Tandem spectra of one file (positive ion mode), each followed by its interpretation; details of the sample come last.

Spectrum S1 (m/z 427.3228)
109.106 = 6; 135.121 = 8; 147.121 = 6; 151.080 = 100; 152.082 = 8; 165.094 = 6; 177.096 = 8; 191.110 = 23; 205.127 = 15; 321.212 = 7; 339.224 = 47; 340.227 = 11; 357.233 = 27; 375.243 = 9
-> Best ion formula, uncertain: C28H43O3+. Much of the strong signal is not assigned to this ion. Observed at 436 s.

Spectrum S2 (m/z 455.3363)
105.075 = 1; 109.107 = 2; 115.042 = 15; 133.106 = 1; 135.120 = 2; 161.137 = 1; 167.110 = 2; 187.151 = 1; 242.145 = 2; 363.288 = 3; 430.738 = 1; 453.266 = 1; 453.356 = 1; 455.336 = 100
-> Best ion formula, uncertain: C24H48NaO6+. A better scan would help confirm this. Observed at 438 s.

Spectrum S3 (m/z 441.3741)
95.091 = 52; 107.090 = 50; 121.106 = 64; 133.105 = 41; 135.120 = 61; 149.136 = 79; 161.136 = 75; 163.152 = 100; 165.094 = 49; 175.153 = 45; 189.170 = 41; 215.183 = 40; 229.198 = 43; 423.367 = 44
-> Composition C30H49O2+; not identified further. A better scan would help confirm this. Much of the strong signal is not assigned to this ion. Observed at 454 s.

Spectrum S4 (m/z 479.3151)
135.121 = 3; 163.152 = 4; 165.093 = 6 C10H13O2+; 187.037 = 6 C9H8NaO3+; 189.169 = 4; 203.180 = 3; 306.276 = 3; 327.197 = 10; 341.316 = 3; 357.280 = 4; 395.257 = 8 C24H36NaO3+; 396.264 = 4; 461.293 = 3; 479.316 = 100 C29H44NaO4+ precursor
-> Best ion formula, uncertain: C29H44NaO4+. A better scan would help confirm this. Confidence 0.68. Observed at 457 s.
Structure candidates for C29H44O4 [M+Na]+, most likely first: Callystatin A, CCC(C=CC1CC=CC(=O)O1)=CC(C)CC=CC(C)=CC(C)C(=O)C(C)C(O)C(C)CC: 0.26 | COc1cc(C)c(OC)c(CC=C(C)CCC=C(C)CCCC(C)C(=O)CC2OC2(C)C)c1: 0.04 | something else: 0.70

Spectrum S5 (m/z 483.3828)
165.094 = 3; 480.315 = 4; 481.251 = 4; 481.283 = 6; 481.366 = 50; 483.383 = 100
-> Best ion formula, uncertain: C30H52NaO3+. Observed at 490 s.

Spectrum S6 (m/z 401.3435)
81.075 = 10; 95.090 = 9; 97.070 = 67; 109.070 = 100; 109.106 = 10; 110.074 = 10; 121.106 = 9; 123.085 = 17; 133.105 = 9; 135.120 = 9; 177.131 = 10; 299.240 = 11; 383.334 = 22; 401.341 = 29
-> Ion C27H45O2+, likely [M+H]+ of C27H44O2; structure open. Much of the strong signal is not assigned to this ion. Observed at 493 s.

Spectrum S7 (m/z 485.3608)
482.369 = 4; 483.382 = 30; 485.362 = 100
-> Composition C29H50NaO4+; not identified further. This ion alone may not settle the call. Observed at 496 s.

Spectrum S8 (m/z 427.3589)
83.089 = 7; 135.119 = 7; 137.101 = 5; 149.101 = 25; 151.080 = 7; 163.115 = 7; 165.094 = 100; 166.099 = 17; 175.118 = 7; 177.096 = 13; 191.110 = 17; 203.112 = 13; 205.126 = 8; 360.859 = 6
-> Best ion formula, uncertain: C29H47O2+. A better scan would help confirm this. Much of the strong signal is not assigned to this ion. Observed at 497 s.

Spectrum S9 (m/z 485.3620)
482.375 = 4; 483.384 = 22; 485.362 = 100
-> Composition C29H50NaO4+; not identified further. This ion alone may not settle the call. Observed at 498 s.

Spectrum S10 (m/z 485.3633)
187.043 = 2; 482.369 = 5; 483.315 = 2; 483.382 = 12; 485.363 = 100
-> Composition C29H50NaO4+; not identified further. This ion alone may not settle the call. Observed at 504 s.

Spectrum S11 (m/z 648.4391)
117.096 = 30; 133.092 = 10; 157.124 = 9 C9H17O2+; 333.242 = 25 C21H33O3+; 337.237 = 100 C20H33O4+; 338.239 = 18; 590.728 = 10; 612.412 = 19 C33H58NO9+; 612.913 = 16; 645.077 = 8; 645.476 = 24; 646.087 = 8; 646.437 = 8; 646.479 = 11
-> Best ion formula, uncertain: C33H62NO11+. The call may need more than this one scan. Confidence 0.72. Observed at 510 s.

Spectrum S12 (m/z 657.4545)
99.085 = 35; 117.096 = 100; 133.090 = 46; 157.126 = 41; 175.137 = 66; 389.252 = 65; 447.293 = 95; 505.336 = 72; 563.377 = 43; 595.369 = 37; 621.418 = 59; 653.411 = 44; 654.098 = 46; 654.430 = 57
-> Best ion formula, uncertain: C34H66NaO10+. The call may need more than this one scan. Much of the strong signal is not assigned to this ion. Observed at 575 s.

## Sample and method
Organism or sample type: Mus musculus
Mass spectrometer: impact
Infection phase: post
Treatment: Trypanosoma cruzi infection (CL+Luc)
Extract: 50% methanol
Health: Chagas disease (infected)
Latitude and longitude as deposited: 32.84 N, 117.26 W
Material: feces
Method: LC-MS C18 positive ESI, maXis Impact
Time: day 64 post-infection
